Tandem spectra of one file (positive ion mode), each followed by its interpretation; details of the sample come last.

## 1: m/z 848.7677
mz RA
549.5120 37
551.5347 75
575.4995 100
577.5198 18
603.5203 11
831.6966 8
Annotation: Composition C53H102NO6+; not identified further. Eluted at 1661 s.

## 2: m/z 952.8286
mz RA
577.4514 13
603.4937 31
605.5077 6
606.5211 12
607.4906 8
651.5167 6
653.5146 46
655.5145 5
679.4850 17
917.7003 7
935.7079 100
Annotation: Composition C61H110NO6+; not identified further. This scan alone may not settle the call. Much of the strong signal is not assigned to this ion. Eluted at 1670 s.

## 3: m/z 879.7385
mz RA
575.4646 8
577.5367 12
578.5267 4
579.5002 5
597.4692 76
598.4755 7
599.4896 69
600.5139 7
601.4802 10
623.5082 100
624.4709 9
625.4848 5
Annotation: Composition C55H100NaO6+; not identified further. This scan alone may not settle the call. Much of the strong signal is not assigned to this ion. Eluted at 1659 s.

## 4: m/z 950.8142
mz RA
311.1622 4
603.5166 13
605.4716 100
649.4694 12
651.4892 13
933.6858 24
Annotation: Tentative composition C61H108NO6+. Eluted at 1666 s.

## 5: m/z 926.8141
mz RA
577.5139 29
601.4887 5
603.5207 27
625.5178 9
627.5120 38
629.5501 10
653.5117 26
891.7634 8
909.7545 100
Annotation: Composition C59H108NO6+; not identified further. Much of the strong signal is not assigned to this ion. Eluted at 1670 s.

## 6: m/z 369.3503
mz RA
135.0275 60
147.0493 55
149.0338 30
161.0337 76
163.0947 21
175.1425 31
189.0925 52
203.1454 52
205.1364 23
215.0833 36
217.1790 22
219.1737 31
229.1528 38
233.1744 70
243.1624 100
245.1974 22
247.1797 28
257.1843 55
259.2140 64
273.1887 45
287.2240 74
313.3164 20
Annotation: Composition C27H45+; not identified further. This scan alone may not settle the call. Much of the strong signal is not assigned to this ion. Eluted at 1672 s.

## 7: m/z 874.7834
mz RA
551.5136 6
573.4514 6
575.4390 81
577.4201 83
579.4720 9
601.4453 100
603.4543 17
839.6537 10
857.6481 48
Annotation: Composition C55H104NO6+; not identified further. This scan alone may not settle the call. Much of the strong signal is not assigned to this ion. Eluted at 1672 s.

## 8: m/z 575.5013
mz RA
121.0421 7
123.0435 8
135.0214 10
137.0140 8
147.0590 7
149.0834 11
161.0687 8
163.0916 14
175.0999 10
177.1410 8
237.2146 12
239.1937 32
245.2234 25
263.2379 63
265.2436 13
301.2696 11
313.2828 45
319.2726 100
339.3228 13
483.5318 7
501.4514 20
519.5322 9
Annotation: Composition C37H67O4+; not identified further. This scan alone may not settle the call. Much of the strong signal is not assigned to this ion. Eluted at 1659 s.

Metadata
Source: Homo sapiens
Acquired on: LTQ Velos ETD
Sample: material: blood plasma; clinical group: undiagnosed disease network participant (proband or relative); method: LC-MS/MS lipidomics positive mode
Dataset: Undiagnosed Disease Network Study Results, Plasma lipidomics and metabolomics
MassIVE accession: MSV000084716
